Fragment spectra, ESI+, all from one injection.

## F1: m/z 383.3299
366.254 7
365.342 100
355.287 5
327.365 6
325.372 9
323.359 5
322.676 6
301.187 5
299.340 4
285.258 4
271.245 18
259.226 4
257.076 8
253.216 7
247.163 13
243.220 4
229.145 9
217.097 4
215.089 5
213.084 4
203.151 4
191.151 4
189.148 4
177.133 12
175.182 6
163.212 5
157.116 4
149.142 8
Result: Ion formula probably C27H43O+. A better scan would help confirm this. Retention 687 s.

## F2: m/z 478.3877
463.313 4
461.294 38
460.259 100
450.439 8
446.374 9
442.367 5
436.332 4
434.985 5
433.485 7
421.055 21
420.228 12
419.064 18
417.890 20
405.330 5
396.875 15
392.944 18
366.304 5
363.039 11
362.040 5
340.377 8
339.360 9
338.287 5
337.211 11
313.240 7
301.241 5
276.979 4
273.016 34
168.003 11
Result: Ion formula probably C29H52NO4+. A better scan would help confirm this. Much of the strong signal is not assigned to this ion. Retention 673 s.

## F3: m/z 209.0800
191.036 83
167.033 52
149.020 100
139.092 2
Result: Precursor loses C3H6 to 167.033. Ion formula probably C11H13O4+. A better scan would help confirm this. Much of the strong signal is not assigned to this ion. Retention 646 s.

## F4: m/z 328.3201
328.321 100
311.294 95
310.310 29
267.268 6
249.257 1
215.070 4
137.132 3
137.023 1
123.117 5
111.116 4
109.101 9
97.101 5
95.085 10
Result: Precursor loses NH3 to 311.294, H2O to 310.310. Main product ions: 311.294 C20H39O2+, 310.310 C20H40NO+, 109.101 C8H13+, 95.085 C7H11+. [M+H]+ of C20H41NO2; probably NAE 18:0, CCCCCCCCCCCCCCCCCC(=O)NCCO or a near isomer. Retention 653 s.
Structure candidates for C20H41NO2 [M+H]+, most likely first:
NAE 18:0, CCCCCCCCCCCCCCCCCC(=O)NCCO 70%
something else 30%

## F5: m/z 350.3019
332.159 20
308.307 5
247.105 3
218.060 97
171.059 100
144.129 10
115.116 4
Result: The ion is C20H41NNaO2+. Another ion of the same compound would help confirm this. Retention 655 s.

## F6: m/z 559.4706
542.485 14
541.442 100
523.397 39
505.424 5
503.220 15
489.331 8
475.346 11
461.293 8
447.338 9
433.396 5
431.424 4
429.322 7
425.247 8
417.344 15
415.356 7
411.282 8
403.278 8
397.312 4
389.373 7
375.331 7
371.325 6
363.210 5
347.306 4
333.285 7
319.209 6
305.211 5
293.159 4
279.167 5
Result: Ion formula probably C36H63O4+. A better scan would help confirm this. Much of the strong signal is not assigned to this ion. Retention 689 s.

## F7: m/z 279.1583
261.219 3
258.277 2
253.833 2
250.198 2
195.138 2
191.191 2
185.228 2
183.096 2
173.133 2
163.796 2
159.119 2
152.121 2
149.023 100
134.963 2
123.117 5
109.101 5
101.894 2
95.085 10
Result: Peaks explained: 149.023 C8H5O3+, 109.101 C8H13+, 95.085 C7H11+. [M+H]+ of C16H22O4; a weak lead is Dibutyl phthalate, CCCCOC(=O)c1ccccc1C(=O)OCCCC or something close to it. Class: Benzene and substituted derivatives. Retention 623 s.
Structure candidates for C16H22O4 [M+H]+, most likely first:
Dibutyl phthalate, CCCCOC(=O)c1ccccc1C(=O)OCCCC 51%
Diisobutyl phthalate, CC(C)COC(=O)c1ccccc1C(=O)OCC(C)C 7%
MEHP, CCCCC(CC)COC(=O)c1ccccc1C(=O)O 5%
something else 37%

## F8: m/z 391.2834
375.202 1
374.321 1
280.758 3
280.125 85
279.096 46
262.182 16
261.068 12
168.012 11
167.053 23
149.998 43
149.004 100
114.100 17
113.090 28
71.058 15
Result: Ion formula probably C24H39O4+. A better scan would help confirm this. Much of the strong signal is not assigned to this ion. Retention 680 s.

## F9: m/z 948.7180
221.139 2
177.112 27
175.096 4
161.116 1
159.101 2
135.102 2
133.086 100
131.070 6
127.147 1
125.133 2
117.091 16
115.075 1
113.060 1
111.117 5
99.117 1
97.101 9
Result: Fragments: 177.112 C8H17O4+, 133.086 C6H13O3+. [M+NH4]+ of C48H98O16; a weak lead is CCCCCCCCCCCCCCCCCCOCCOCCOCCOCCOCCOCCOCCOCCOCCOCCOCCOCCOCCOCCOCCO or something close to it. Retention 664 s.
Structure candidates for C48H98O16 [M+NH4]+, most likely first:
CCCCCCCCCCCCCCCCCCOCCOCCOCCOCCOCCOCCOCCOCCOCCOCCOCCOCCOCCOCCOCCO 62%
something else 38%

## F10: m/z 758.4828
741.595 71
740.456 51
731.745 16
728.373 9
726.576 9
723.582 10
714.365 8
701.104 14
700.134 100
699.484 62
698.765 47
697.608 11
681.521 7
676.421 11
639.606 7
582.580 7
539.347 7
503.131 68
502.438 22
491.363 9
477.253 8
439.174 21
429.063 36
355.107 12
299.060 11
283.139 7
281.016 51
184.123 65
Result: Ion formula probably C44H64N5O6+. Another ion of the same compound would help confirm this. Retention 628 s.

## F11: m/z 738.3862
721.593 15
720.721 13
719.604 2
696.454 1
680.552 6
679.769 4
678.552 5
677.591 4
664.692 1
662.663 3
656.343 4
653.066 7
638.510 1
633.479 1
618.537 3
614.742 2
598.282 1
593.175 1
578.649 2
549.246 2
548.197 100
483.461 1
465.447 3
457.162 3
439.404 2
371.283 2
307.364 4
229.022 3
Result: Ion formula probably C42H57KN3O6+. Another ion of the same compound would help confirm this. Retention 634 s.

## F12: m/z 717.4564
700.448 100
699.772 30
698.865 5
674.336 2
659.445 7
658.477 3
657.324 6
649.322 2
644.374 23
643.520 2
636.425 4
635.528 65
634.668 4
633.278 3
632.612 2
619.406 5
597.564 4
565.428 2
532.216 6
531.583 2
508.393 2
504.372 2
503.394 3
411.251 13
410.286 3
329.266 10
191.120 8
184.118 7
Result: Ion formula probably C42H61N4O6+. A better scan would help confirm this. Much of the strong signal is not assigned to this ion. Retention 639 s.

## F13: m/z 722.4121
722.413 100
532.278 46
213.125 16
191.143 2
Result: Assigned ions: 213.125 C13H18NaO+, 191.143 C13H19O+. [M+Na]+ of C42H57N3O6; best candidate, uncertain: Antioxidant TH-1790, Cc1cc(C(C)(C)C)c(O)c(C)c1Cn1c(=O)n(Cc2c(C)cc(C(C)(C)C)c(O)c2C)c(=O)n(Cc2c(C)cc(C(C)(C)C)c(O)c2C)c1=O. Retention 626 s.
Structure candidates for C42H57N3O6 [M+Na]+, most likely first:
Antioxidant TH-1790, Cc1cc(C(C)(C)C)c(O)c(C)c1Cn1c(=O)n(Cc2c(C)cc(C(C)(C)C)c(O)c2C)c(=O)n(Cc2c(C)cc(C(C)(C)C)c(O)c2C)c1=O 57%
CCc1cc(Cn2c(=O)n(Cc3cc(CC)c(O)c(C(C)(C)C)c3)c(=O)n(Cc3cc(CC)c(O)c(C(C)(C)C)c3)c2=O)cc(C(C)(C)C)c1O 4%
CC(C)c1cc(Cn2c(=O)n(Cc3cc(C(C)C)c(O)c(C(C)C)c3)c(=O)n(Cc3cc(C(C)C)c(O)c(C(C)C)c3)c2=O)cc(C(C)C)c1O 4%
something else 35%

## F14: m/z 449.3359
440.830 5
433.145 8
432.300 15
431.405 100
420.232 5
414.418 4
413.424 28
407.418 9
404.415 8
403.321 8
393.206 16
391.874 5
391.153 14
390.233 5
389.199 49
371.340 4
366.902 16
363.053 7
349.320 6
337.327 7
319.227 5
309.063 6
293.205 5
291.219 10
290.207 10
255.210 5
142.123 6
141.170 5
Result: Ion formula probably C26H45N2O4+. A better scan would help confirm this. Much of the strong signal is not assigned to this ion. Retention 663 s.

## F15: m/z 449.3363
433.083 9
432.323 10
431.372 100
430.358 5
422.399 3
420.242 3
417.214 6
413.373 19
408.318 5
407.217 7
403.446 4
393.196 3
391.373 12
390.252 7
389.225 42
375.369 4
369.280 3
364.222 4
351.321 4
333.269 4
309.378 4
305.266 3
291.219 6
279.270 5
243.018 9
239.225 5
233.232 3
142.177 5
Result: Ion formula probably C26H45N2O4+. A better scan would help confirm this. Much of the strong signal is not assigned to this ion. Retention 640 s.

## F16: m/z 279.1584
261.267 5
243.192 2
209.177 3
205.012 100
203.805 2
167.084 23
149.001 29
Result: The ion is C16H23O4+. A better scan would help confirm this. Much of the strong signal is not assigned to this ion. Retention 680 s.

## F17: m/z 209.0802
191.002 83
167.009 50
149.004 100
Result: Ion formula probably C11H13O4+. Much of the strong signal is not assigned to this ion. Retention 684 s.

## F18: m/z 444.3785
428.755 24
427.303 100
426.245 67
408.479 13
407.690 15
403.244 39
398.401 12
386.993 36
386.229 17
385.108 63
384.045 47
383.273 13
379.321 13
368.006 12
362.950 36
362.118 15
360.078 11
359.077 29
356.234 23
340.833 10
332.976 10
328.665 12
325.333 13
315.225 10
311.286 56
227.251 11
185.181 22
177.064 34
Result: Likely siloxane background ion. A better scan would help confirm this. Retention 614 s.

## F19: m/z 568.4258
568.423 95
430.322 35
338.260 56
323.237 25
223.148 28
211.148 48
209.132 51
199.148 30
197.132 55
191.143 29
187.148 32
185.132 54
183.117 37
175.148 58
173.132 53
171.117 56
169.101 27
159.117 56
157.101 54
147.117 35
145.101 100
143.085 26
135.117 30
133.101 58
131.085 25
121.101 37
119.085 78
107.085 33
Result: Fragments with one fitting formula: 145.101 C11H13+, 133.101 C10H13+, 119.085 C9H11+. Candidate ion formulas, none certain: C36H59NO2P+, score 0.16. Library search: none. Retention 674 s.

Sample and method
Species: Homo sapiens
Mass spectrometer: LTQ Velos ETD
Material: blood plasma
Clinical group: undiagnosed disease network participant (proband or relative)
Method: LC-MS/MS lipidomics, positive mode
Dataset: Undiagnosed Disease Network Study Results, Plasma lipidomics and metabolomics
